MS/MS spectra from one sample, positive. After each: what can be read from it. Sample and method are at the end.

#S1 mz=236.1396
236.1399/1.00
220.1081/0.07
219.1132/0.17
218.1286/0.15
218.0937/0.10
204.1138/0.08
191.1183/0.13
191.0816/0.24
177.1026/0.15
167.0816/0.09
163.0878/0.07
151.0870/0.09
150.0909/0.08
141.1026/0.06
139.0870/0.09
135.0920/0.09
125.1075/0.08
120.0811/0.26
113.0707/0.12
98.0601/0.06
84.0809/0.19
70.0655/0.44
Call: Mass differences fit NH3 to 219.1132, H2O to 218.1286, CH3NO to 191.1183, C2H7N to 191.0816. Composition C12H18N3O2+; not identified further. A better scan would help confirm this. Estimated probability 0.93. Elutes at 0.7 min.

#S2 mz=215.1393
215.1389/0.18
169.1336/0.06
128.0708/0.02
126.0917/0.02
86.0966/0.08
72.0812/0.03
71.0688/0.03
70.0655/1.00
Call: [M+H]+ of C10H18N2O3; probably H-Pro-Val-OH, CC(C)C(NC(=O)C1CCCN1)C(=O)O or a near isomer. Likely class: Carboxylic acids and derivatives. Estimated probability 0.76. Elutes at 0.8 min.
Ranked candidates for C10H18N2O3 [M+H]+: H-Pro-Val-OH, CC(C)C(NC(=O)C1CCCN1)C(=O)O (0.76); other (0.24)

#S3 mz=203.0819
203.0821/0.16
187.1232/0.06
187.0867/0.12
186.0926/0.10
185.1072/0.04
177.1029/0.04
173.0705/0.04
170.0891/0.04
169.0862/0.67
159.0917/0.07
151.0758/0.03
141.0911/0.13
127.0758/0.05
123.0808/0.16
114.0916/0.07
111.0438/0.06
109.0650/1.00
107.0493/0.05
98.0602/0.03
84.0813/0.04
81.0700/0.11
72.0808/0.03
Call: By mass alone: 141.0911 C8H13O2+, 123.0808 C8H11O+, 109.0650 C7H9O+. Elutes at 1.2 min.

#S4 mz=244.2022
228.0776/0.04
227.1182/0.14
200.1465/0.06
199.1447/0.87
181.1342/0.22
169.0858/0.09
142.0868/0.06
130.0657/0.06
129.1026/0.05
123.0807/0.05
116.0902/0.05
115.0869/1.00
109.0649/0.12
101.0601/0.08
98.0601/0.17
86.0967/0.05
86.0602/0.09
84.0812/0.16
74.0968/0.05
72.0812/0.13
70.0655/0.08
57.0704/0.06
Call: Mass differences fit C2H7N to 199.1447. By mass alone: 115.0869 C5H11N2O+, 98.0601 C5H8NO+, 84.0812 C5H10N+. Commonly read as 84.0812 (lysine or pipecolate immonium), though other structures fit. Ranked ion formulas (unconfirmed): C12H26N3O2+ (84% of fragment height). Elutes at 1.9 min.

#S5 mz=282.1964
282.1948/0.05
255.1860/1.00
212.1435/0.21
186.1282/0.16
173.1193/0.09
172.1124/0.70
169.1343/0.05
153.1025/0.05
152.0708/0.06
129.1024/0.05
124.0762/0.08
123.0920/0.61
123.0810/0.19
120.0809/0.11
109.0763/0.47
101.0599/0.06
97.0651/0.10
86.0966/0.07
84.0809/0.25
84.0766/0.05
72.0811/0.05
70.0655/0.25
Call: Mass differences fit HCN to 255.1860. Ion formula probably C18H24N3+. Estimated probability 0.52. Elutes at 2.9 min.

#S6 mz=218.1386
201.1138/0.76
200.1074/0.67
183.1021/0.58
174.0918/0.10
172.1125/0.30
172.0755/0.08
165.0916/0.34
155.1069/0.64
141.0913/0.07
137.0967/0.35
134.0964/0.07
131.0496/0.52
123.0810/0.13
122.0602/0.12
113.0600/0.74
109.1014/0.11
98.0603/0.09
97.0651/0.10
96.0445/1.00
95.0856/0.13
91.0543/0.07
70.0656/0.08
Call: Mass differences fit H2O + NH3 to 183.1021. By mass alone: 155.1069 C9H15O2+, 113.0600 C6H9O2+, 95.0856 C7H11+. Elutes at 2.9 min.

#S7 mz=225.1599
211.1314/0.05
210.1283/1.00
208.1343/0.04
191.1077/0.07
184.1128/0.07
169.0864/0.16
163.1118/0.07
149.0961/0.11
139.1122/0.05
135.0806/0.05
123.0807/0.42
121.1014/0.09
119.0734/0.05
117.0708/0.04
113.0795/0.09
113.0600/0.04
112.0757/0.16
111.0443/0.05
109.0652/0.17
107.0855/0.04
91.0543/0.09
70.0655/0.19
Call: Composition C12H21N2O2+; not identified further. A better scan would help confirm this. Much of the strong signal is not assigned to this ion. Elutes at 3.1 min.

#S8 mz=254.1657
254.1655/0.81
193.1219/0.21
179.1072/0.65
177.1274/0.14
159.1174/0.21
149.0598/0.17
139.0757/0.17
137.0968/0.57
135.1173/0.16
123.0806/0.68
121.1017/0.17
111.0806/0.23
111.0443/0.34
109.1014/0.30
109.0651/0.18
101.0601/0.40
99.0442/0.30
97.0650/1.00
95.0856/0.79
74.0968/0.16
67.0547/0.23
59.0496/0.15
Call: By mass alone: 109.1014 C8H13+, 95.0856 C7H11+, 67.0547 C5H7+. Elutes at 3.2 min.

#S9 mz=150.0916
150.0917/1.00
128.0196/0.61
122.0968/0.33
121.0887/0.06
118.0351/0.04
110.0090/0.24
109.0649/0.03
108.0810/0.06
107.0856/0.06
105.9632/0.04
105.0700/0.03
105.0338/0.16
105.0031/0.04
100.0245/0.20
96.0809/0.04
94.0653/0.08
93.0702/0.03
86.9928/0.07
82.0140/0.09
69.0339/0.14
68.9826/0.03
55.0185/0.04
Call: Mass differences fit CO to 122.0968, C2H7N to 105.0338. Composition C9H12NO+; not identified further. Elutes at 3.7 min.

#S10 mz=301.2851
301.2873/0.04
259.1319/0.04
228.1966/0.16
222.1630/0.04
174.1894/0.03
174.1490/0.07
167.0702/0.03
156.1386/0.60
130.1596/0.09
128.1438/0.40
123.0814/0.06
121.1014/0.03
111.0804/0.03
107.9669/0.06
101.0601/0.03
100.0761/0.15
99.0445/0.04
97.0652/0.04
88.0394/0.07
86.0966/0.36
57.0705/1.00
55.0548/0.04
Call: Likely formula C17H36N2O2 ([M+H]+, ion C17H37N2O2+). Estimated probability 0.90. Elutes at 5.7 min.

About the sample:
Species: Homo sapiens
Acquired on: Q Exactive
Preparation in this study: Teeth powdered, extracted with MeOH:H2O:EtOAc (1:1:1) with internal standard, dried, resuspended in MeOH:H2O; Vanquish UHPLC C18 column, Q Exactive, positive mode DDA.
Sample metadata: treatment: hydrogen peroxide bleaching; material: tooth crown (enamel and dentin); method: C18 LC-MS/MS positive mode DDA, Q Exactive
Dataset: phase 3 300 human teeth samples
Tags: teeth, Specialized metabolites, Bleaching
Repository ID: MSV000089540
